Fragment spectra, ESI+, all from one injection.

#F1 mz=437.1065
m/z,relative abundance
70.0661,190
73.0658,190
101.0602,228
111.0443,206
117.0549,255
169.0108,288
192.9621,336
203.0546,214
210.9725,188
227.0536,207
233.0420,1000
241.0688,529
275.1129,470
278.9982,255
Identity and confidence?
Small ions: 117.0549 C5H9O3+, 111.0443 C6H7O2+, 101.0602 C5H9O2+, 73.0658 C4H9O+, 70.0661 C4H8N+. No confident formula. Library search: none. tR 3.3 min.

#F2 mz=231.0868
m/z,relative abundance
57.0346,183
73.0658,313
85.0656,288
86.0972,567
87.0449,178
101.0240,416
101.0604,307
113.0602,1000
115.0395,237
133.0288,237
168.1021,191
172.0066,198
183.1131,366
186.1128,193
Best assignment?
Small ions: 115.0395 C5H7O3+, 113.0602 C6H9O2+, 101.0604 C5H9O2+, 101.0240 C4H5O3+, 87.0449 C4H7O2+, 85.0656 C5H9O+. No confident formula. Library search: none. tR 3.4 min.

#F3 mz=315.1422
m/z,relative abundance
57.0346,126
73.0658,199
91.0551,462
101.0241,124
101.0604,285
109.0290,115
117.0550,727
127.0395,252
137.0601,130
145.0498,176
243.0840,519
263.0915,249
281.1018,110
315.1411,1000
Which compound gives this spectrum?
Small ions: 117.0550 C5H9O3+, 109.0290 C6H5O2+, 101.0604 C5H9O2+, 101.0241 C4H5O3+, 91.0551 C7H7+, 73.0658 C4H9O+. No confident formula. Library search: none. tR 3.3 min.

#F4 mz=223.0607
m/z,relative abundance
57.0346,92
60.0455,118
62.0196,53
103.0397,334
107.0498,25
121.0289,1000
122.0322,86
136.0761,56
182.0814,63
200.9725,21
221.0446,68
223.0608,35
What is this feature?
Small ions: 103.0397 C4H7O3+. No confident formula. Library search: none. tR 3.3 min.

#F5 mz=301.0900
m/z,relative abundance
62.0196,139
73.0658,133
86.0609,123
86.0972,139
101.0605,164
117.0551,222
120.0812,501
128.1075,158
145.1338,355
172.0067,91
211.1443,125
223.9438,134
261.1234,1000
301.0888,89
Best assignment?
Small ions: 120.0812 C8H10N+, 117.0551 C5H9O3+, 101.0605 C5H9O2+, 86.0972 C5H12N+, 86.0609 C4H8NO+. No confident formula. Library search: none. tR 3.3 min.

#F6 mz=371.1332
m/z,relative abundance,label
73.0659,149,C4H9O+
85.0293,232,C4H5O2+
101.0605,206,C5H9O2+
111.0082,305,C5H3O3+
115.0757,116,C6H11O2+
117.0551,512,C5H9O3+
127.0395,1000,C6H7O3+
153.0183,343,C7H5O4+
169.0498,229,C8H9O4+
211.0603,519,C10H11O5+
221.0446,114,C11H9O5+
299.0747,227,
317.1240,134,C14H21O8+ loss of C3H2O
371.1305,272,
Best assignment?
C17H23O9+; most likely C17H22O9 as [M+H]+. No structure assigned. tR 3.4 min.

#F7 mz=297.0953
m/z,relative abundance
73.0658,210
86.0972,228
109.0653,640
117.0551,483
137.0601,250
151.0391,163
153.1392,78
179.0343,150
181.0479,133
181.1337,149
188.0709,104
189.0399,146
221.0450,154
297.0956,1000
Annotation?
Mass differences fit C6H10O4 to 151.0391. Small ions: 117.0551 C5H9O3+, 109.0653 C7H9O+, 86.0972 C5H12N+. No confident formula. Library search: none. tR 3.3 min.

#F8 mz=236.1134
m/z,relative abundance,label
55.0554,207,C4H7+
73.0658,792,C4H9O+
101.0604,808,C5H9O2+
107.0497,1000,C7H7O+
111.0446,729,C6H7O2+
113.0602,521,C6H9O2+
129.0552,617,C6H9O3+
131.0708,263,C6H11O3+
135.0444,227,C8H7O2+
143.0706,471,C7H11O3+ loss of C2H7NO3
178.0326,235,
181.1227,318,
195.0607,233,
201.0762,309,C9H13O5+ loss of H2O + NH3
What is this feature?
Tentative composition C9H18NO6+. A better scan would help confirm this. tR 3.3 min.

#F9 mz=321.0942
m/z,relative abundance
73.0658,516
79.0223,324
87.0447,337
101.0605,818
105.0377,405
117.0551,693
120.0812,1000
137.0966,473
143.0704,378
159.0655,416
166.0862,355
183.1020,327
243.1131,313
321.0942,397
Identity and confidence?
Small ions: 137.0966 C9H13O+, 120.0812 C8H10N+, 117.0551 C5H9O3+, 101.0605 C5H9O2+, 87.0447 C4H7O2+. No confident formula. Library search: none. tR 3.4 min.

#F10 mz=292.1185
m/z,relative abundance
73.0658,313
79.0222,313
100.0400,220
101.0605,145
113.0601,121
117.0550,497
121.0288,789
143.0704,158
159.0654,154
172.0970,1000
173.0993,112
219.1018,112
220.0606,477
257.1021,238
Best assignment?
Small ions: 117.0550 C5H9O3+, 113.0601 C6H9O2+, 101.0605 C5H9O2+, 100.0400 C4H6NO2+. Formula candidates: C15H18NO5+, score 0.29. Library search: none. tR 3.3 min.

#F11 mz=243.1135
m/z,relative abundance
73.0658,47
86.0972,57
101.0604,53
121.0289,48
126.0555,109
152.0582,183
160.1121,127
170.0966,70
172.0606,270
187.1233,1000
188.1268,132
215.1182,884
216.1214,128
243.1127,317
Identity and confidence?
Small ions: 170.0966 C12H12N+, 160.1121 C11H14N+, 101.0604 C5H9O2+, 86.0972 C5H12N+. Formula candidates: C14H15N2O2+, score 0.45. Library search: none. tR 3.3 min.

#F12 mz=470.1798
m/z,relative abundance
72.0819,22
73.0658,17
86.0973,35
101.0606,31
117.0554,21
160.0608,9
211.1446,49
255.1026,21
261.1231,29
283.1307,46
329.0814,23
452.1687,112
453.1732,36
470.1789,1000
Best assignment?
Small ions: 117.0554 C5H9O3+, 101.0606 C5H9O2+, 86.0973 C5H12N+. No confident formula. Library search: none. tR 3.3 min.

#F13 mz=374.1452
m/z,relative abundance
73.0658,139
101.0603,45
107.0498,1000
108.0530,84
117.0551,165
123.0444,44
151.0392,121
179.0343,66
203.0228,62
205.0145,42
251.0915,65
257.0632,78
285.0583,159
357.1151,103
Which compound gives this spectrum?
Small ions: 117.0551 C5H9O3+, 107.0498 C7H7O+. Formula candidates: C13H26N3NaO6P+, score 0.37. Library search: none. tR 3.3 min.

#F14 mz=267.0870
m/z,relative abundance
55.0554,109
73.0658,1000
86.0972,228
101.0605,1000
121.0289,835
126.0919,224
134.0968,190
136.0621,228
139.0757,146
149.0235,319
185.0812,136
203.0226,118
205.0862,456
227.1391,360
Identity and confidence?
Mass differences fit C6H10O4 to 121.0289. Small ions: 136.0621 C5H6N5+, 101.0605 C5H9O2+, 86.0972 C5H12N+. No confident formula. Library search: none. tR 3.3 min.

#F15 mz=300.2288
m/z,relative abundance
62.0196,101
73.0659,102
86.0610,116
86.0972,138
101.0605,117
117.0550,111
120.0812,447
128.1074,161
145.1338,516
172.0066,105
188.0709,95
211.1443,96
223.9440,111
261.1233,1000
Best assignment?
Small ions: 128.1074 C7H14NO+, 120.0812 C8H10N+, 117.0550 C5H9O3+, 101.0605 C5H9O2+, 86.0972 C5H12N+, 86.0610 C4H8NO+. No confident formula. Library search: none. tR 3.3 min.

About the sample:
Species: Fusarium fujikuroi
MS platform: Q Exactive
Run details: treatment: conditioned medium of R. solanacearum ΔrmyA mutant (no ralsolamycin); material: culture extract; medium: low-nitrogen ICI medium (6 mM NH4NO3)
Study: Fusarium
